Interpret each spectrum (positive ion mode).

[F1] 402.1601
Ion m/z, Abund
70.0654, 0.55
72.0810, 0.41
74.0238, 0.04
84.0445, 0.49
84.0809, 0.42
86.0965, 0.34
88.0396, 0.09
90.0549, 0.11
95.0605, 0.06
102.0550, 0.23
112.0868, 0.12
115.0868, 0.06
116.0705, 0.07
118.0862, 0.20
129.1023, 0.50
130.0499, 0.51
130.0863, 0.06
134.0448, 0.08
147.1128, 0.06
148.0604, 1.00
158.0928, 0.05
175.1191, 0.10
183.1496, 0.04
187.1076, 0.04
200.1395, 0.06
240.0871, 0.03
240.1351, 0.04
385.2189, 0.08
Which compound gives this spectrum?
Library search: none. No confident formula. Fragments with one fitting formula: 147.1128 C6H15N2O2+, 130.0863 C6H12NO2+, 130.0499 C5H8NO3+, 129.1023 C6H13N2O+, 118.0862 C5H12NO2+, 116.0705 C5H10NO2+, 115.0868 C5H11N2O+, 112.0868 C5H10N3+, 102.0550 C4H8NO2+, 95.0605 C5H7N2+, 90.0549 C3H8NO2+, 88.0396 C3H6NO2+, 86.0965 C5H12N+, 84.0809 C5H10N+, 84.0445 C4H6NO+, 72.0810 C4H10N+, 70.0654 C4H8N+. Eluted at 1.2 min.

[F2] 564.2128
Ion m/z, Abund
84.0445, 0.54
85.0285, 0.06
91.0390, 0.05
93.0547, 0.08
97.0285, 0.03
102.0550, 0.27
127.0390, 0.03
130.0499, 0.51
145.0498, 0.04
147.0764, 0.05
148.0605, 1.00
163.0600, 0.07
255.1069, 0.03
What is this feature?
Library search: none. No confident formula. Fragments with one fitting formula: 148.0605 C5H10NO4+, 130.0499 C5H8NO3+, 102.0550 C4H8NO2+, 93.0547 C3H9O3+, 85.0285 C4H5O2+, 84.0445 C4H6NO+. Eluted at 1.1 min.

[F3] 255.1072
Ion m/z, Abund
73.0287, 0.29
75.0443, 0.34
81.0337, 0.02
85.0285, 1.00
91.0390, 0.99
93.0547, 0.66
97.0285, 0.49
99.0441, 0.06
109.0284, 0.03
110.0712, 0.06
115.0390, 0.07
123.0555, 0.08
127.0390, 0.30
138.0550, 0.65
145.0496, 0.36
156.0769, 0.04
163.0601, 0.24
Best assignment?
Tentatively OCC(O)COC1OC(CO)C(O)C(O)C1O or a related isomer (C9H18O8, [M+H]+). Eluted at 1.2 min.
Peak assignments: 73.0287 C3H5O2+ (C6H14O6 lost); 75.0443 C3H7O2+ (C6H12O6 lost); 85.0285 C4H5O2+ (C5H14O6 lost); 91.0390 C3H7O3+ (C6H12O5 lost); 93.0547 C3H9O3+ (C6H10O5 lost); 97.0285 C5H5O2+ (C4H14O6 lost); 99.0441 C5H7O2+ (C4H12O6 lost); 115.0390 C5H7O3+ (C4H12O5 lost); 127.0390 C6H7O3+ (C3H12O5 lost); 145.0496 C6H9O4+ (C3H10O4 lost); 163.0601 C6H11O5+ (C3H8O3 lost)
Chance of each structure for C9H18O8 [M+H]+: OCC(O)COC1OC(CO)C(O)C(O)C1O 0.52; 2-(alpha-galactosyl)glycerol, OCC(CO)OC1OC(CO)C(O)C(O)C1O 0.23; OCC(O)COC1(O)COC(C(O)CO)C1O 0.03; other 0.22

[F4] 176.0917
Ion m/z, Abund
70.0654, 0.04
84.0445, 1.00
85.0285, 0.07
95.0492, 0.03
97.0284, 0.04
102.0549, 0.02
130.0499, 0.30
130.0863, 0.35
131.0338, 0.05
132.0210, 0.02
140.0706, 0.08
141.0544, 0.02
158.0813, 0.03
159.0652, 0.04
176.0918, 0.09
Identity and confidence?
[M+H]+ of C7H13NO4; best candidate, uncertain: Poly(gamma-ethyl L-glutamate), CCOC(=O)CCC(N)C(=O)O. Likely class: Carboxylic acids and derivatives. Eluted at 1.2 min.
Peak assignments: 70.0654 C4H8N+ (C3H6O4 lost); 84.0445 C4H6NO+ (C3H8O3 lost); 85.0285 C4H5O2+ (C3H9NO2 lost); 97.0284 C5H5O2+ (C2H9NO2 lost); 130.0499 C5H8NO3+ (C2H6O lost); 130.0863 C6H12NO2+ (CH2O2 lost); 131.0338 C5H7O4+ (C2H7N lost); 140.0706 C7H10NO2+ (2 H2O lost); 176.0918 precursor
Chance of each structure for C7H13NO4 [M+H]+: Poly(gamma-ethyl L-glutamate), CCOC(=O)CCC(N)C(=O)O 0.64; other 0.36

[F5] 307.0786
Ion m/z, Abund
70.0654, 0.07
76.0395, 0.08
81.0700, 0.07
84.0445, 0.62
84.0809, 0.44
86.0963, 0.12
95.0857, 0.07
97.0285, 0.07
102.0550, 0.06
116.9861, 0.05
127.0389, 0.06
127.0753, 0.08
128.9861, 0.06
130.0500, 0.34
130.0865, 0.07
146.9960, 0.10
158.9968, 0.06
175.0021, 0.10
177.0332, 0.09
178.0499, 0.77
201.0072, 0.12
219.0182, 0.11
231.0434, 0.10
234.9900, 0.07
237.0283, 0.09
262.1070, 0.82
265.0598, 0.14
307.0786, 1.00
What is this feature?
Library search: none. No confident formula. Fragments with one fitting formula: 130.0865 C6H12NO2+, 130.0500 C5H8NO3+, 127.0753 C7H11O2+, 127.0389 C6H7O3+, 102.0550 C4H8NO2+, 97.0285 C5H5O2+, 95.0857 C7H11+, 86.0963 C5H12N+, 84.0809 C5H10N+, 84.0445 C4H6NO+, 81.0700 C6H9+, 76.0395 C2H6NO2+, 70.0654 C4H8N+. Eluted at 1.3 min.

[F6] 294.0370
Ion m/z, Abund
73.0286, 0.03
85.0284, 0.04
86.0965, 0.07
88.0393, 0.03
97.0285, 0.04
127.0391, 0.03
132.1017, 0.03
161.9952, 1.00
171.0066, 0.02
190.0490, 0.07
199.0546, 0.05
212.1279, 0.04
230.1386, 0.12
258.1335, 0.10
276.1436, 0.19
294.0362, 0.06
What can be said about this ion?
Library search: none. Tentative formulas, best first: C9H13NO8P+ 0.20. Neutral losses: C5H8O4 to 161.9952. Fragments with one fitting formula: 86.0965 C5H12N+. Eluted at 1.3 min.

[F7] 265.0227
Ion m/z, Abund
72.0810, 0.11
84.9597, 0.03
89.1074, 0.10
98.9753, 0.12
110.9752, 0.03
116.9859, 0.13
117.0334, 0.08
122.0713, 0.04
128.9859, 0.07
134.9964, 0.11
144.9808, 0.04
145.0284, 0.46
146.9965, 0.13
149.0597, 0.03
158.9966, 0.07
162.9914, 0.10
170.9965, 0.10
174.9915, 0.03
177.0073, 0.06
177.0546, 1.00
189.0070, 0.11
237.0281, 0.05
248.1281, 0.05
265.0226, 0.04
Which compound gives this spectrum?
Probably not a sample metabolite as such: calcium adduct ion, CaC7H13O8+. Eluted at 1.4 min.

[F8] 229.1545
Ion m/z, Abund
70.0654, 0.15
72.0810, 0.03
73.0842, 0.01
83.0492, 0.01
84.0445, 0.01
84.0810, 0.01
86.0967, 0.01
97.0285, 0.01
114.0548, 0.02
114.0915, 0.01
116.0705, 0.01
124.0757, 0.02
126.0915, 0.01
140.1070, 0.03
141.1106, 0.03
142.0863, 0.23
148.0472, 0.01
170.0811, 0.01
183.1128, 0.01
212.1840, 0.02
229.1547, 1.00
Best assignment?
[M]+ of C11H21N2O3, probably Tmap, CC(C(=O)N1CCCC1C(=O)[O-])[N+](C)(C)C. Likely class: Carboxylic acids and derivatives. Eluted at 1.2 min.
Peak assignments: 70.0654 C4H8N+ pyrrolinium (proline/pyrrolidine immonium); 72.0810 C4H10N+ (C7H11NO3 lost); 83.0492 C5H7O+ (C6H14N2O2 lost); 84.0810 C5H10N+ (C6H11NO3 lost); 86.0967 C5H12N+ (C6H9NO3 lost); 114.0548 C5H8NO2+ (C6H13NO lost); 114.0915 C6H12NO+ (C5H9NO2 lost); 116.0705 C5H10NO2+ (C6H11NO lost); 124.0757 C7H10NO+ (C4H11NO2 lost); 140.1070 C8H14NO+ (C3H7NO2 lost); 142.0863 C7H12NO2+ (C4H9NO lost); 170.0811 C8H12NO3+ (C3H9N lost); 229.1547 precursor
Chance of each structure for C11H20N2O3 [M]+: Tmap, CC(C(=O)N1CCCC1C(=O)[O-])[N+](C)(C)C 0.71; other 0.29

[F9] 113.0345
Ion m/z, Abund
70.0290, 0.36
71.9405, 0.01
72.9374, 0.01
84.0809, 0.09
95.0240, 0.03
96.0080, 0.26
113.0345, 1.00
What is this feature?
[M+H]+ of C4H4N2O2, probably Uracil, O=c1cc[nH]c(=O)[nH]1. Likely class: Diazines. Eluted at 1.3 min.
Peak assignments: 70.0290 C3H4NO+ (HNCO lost); 95.0240 C4H3N2O+ (H2O lost); 96.0080 C4H2NO2+ (NH3 lost); 113.0345 precursor
Chance of each structure for C4H4N2O2 [M+H]+: Uracil, O=c1cc[nH]c(=O)[nH]1 0.78; other 0.22

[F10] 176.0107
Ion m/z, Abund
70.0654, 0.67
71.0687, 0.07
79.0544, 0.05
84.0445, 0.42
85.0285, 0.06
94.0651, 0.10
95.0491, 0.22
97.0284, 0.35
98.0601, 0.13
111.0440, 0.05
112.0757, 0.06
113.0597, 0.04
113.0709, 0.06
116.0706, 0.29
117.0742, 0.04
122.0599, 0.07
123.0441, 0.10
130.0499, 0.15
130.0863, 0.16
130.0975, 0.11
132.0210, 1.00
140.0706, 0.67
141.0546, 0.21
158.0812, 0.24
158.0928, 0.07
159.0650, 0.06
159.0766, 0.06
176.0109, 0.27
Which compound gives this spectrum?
Ion formula probably C7H7KNO2+. Another ion of the same compound would help confirm this. Eluted at 1.3 min.

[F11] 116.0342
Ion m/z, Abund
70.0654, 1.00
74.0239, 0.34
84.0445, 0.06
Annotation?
C4H6NO3+; most likely C4H5NO3 as [M+H]+. No structure assigned. Some main peaks are unassigned, so the spectrum may be mixed. Eluted at 1.2 min.

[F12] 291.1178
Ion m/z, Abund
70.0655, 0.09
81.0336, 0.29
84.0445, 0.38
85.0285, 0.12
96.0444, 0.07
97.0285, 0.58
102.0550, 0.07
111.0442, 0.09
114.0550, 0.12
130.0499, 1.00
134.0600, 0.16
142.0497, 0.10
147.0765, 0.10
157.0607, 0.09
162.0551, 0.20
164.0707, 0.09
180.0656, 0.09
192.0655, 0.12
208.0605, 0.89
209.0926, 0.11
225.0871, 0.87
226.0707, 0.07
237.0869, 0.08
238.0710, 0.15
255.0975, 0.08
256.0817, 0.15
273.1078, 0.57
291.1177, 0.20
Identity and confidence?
C11H19N2O7+; most likely C11H18N2O7 as [M+H]+. No structure assigned. Likely class: Carboxylic acids and derivatives. Eluted at 1.1 min.
Peak assignments: 70.0655 C4H8N+; 81.0336 C5H5O+; 84.0445 C4H6NO+; 85.0285 C4H5O2+; 96.0444 C5H6NO+ (C6H13NO6 lost); 97.0285 C5H5O2+ (C6H14N2O5 lost); 102.0550 C4H8NO2+ (C7H11NO5 lost); 111.0442 C6H7O2+ (C5H12N2O5 lost); 114.0550 C5H8NO2+ (C6H11NO5 lost); 130.0499 C5H8NO3+ (C6H11NO4 lost); 134.0600 C8H8NO+ (C3H11NO6 lost); 142.0497 C6H8NO3+ (C5H11NO4 lost); 147.0765 C5H11N2O3+ (C6H8O4 lost); 157.0607 C6H9N2O3+ (C5H10O4 lost); 162.0551 C9H8NO2+ (C2H11NO5 lost); 164.0707 C9H10NO2+ (C2H9NO5 lost); 180.0656 C9H10NO3+ (C2H9NO4 lost); 192.0655 C10H10NO3+ (CH9NO4 lost); 208.0605 C10H10NO4+ (CH9NO3 lost); 209.0926 C10H13N2O3+ (CH6O4 lost); 225.0871 C10H13N2O4+ (CH6O3 lost); 226.0707 C10H12NO5+ (CH7NO2 lost); 237.0869 C11H13N2O4+ (3 H2O lost); 238.0710 C11H12NO5+ (2 H2O + NH3 lost); 255.0975 C11H15N2O5+ (2 H2O lost); 256.0817 C11H14NO6+ (H2O + NH3 lost); 273.1078 C11H17N2O6+ (H2O lost); 291.1177 precursor
Chance of each structure: Chrysopine, NC(=O)CCC1NCC2(OCC(O)C(O)C2O)OC1=O as [M+H]+ 0.25; NC(=O)CCC(NCC(=O)C(O)C(O)C(O)CO)C(=O)O as [M+H-H2O]+ 0.21; other 0.54

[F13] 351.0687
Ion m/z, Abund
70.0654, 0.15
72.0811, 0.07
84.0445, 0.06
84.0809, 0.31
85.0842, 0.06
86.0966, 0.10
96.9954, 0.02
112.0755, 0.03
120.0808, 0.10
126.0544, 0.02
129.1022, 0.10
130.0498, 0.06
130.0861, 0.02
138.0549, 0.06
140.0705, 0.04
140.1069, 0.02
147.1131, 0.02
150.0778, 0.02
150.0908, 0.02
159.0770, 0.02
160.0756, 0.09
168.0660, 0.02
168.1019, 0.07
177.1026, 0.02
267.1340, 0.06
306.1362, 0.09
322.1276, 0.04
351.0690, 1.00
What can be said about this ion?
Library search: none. No confident formula. Fragments with one fitting formula: 168.0660 C8H10NO3+, 147.1131 C6H15N2O2+, 140.1069 C8H14NO+, 140.0705 C7H10NO2+, 138.0549 C7H8NO2+, 130.0861 C6H12NO2+, 130.0498 C5H8NO3+, 129.1022 C6H13N2O+, 120.0808 C8H10N+, 112.0755 C6H10NO+, 86.0966 C5H12N+, 84.0809 C5H10N+, 84.0445 C4H6NO+, 72.0811 C4H10N+, 70.0654 C4H8N+. Eluted at 1.2 min.

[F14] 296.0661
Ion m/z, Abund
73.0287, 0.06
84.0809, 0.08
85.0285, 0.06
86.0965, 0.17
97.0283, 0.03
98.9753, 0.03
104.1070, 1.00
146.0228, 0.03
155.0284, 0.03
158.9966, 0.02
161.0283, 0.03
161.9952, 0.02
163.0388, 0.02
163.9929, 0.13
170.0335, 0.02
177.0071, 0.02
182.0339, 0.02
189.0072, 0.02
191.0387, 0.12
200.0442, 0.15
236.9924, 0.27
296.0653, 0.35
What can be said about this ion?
[M+K]+ of C8H20NO6P, probably Glycero-3-phosphocholine, C[N+](C)(C)CCOP(=O)([O-])OCC(O)CO. This scan alone may not settle the call. Eluted at 1.3 min.
Peak assignments: 73.0287 C3H5O2+; 84.0809 C5H10N+; 85.0285 C4H5O2+; 86.0965 C5H12N+; 104.1070 C5H14NO+ choline; 236.9924 C5H11KO6P+ (C3H9N lost); 296.0653 precursor
Chance of each structure for C8H20NO6P [M+K]+: Glycero-3-phosphocholine, C[N+](C)(C)CCOP(=O)([O-])OCC(O)CO 0.87; other 0.13

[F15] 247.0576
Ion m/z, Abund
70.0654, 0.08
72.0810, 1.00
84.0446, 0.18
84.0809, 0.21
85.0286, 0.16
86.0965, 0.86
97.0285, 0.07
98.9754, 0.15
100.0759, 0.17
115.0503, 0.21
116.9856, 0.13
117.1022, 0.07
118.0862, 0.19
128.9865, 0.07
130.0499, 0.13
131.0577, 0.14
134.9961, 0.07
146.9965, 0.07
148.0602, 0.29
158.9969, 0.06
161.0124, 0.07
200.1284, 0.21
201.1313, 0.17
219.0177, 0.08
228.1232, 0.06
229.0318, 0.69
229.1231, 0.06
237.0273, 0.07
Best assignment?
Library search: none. No confident formula. Fragments with one fitting formula: 130.0499 C5H8NO3+, 118.0862 C5H12NO2+, 115.0503 C4H7N2O2+, 100.0759 C5H10NO+, 97.0285 C5H5O2+, 86.0965 C5H12N+, 85.0286 C4H5O2+, 84.0809 C5H10N+, 84.0446 C4H6NO+, 72.0810 C4H10N+, 70.0654 C4H8N+. Eluted at 1.3 min.

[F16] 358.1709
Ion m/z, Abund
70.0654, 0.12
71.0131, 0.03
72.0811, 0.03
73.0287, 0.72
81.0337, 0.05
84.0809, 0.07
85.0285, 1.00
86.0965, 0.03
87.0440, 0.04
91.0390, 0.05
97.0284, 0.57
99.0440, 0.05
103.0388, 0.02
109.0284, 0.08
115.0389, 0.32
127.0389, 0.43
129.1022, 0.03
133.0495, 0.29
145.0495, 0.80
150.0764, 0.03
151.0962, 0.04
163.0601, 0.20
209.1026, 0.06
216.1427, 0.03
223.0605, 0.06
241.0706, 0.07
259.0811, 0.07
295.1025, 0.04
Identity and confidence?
Tentatively Gaultherioside, CCOC1OC(COC2OCC(O)C(O)C2O)C(O)C(O)C1O or a related isomer (C13H24O10, [M+NH4]+). Eluted at 1.3 min.
Peak assignments: 73.0287 C3H5O2+; 81.0337 C5H5O+; 85.0285 C4H5O2+; 87.0440 C4H7O2+; 91.0390 C3H7O3+; 97.0284 C5H5O2+; 99.0440 C5H7O2+; 109.0284 C6H5O2+; 115.0389 C5H7O3+; 127.0389 C6H7O3+; 133.0495 C5H9O4+; 145.0495 C6H9O4+; 163.0601 C6H11O5+ (C7H17NO5 lost); 209.1026 C8H17O6+ (C5H11NO4 lost); 241.0706 C11H13O6+ (C2H15NO4 lost); 259.0811 C11H15O7+ (C2H13NO3 lost); 295.1025 C11H19O9+ (C2H9NO lost)
Chance of each structure for C13H24O10 [M+NH4]+: Gaultherioside, CCOC1OC(COC2OCC(O)C(O)C2O)C(O)C(O)C1O 0.34; CCOC1OCC(O)C(O)C1OC1OC(CO)C(O)C(O)C1O 0.04; other 0.62

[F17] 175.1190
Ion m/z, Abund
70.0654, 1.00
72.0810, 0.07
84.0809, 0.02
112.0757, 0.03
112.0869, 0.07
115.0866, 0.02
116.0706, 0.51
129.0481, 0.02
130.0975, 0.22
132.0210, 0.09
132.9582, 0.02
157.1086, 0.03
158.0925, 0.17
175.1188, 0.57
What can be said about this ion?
[M+H]+ of C6H14N4O2, probably Arginine, NC(N)=NCCCC(N)C(=O)O. Eluted at 1.3 min.
Peak assignments: 70.0654 C4H8N+ (C2H7N3O2 lost); 72.0810 C4H10N+ (C2H5N3O2 lost); 112.0869 C5H10N3+ (CH5NO2 lost); 116.0706 C5H10NO2+ (CH5N3 lost); 130.0975 C5H12N3O+ (CH3NO lost); 158.0925 C6H12N3O2+ (NH3 lost); 175.1188 precursor
Chance of each structure for C6H14N4O2 [M+H]+: Arginine, NC(N)=NCCCC(N)C(=O)O 0.83; other 0.17

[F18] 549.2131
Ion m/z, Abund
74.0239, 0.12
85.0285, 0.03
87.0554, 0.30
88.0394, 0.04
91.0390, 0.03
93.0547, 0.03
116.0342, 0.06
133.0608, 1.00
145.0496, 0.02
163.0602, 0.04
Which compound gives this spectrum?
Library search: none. Tentative formulas, best first: C19H37N2O16+ 0.34. Fragments with one fitting formula: 116.0342 C4H6NO3+, 87.0554 C3H7N2O+, 74.0239 C2H4NO2+. Eluted at 1.1 min.

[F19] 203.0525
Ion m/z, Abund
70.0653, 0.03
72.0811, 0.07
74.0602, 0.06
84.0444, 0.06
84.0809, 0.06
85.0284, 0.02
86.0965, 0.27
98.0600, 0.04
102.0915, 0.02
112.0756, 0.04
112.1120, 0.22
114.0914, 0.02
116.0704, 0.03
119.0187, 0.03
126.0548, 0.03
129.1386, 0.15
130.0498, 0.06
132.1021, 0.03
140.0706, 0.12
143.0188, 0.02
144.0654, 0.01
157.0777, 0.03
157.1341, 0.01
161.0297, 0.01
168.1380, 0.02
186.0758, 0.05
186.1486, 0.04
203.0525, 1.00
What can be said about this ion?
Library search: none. No confident formula. Fragments with one fitting formula: 130.0498 C5H8NO3+, 126.0548 C6H8NO2+, 98.0600 C5H8NO+, 84.0444 C4H6NO+. Eluted at 1.3 min.

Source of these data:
Organism: Solanum lycopersicum
Instrument: Q Exactive
Study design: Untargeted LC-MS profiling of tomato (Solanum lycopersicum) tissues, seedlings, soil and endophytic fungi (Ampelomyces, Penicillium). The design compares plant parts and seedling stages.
Sample metadata: method: Scherzo column, positive ESI, Q Exactive; time: 24h; material: Seedling; extract: methanol-water (1:1)
Study: Tomato Endophyte Positive Mode
Keywords: Tomato, Endophyte
MassIVE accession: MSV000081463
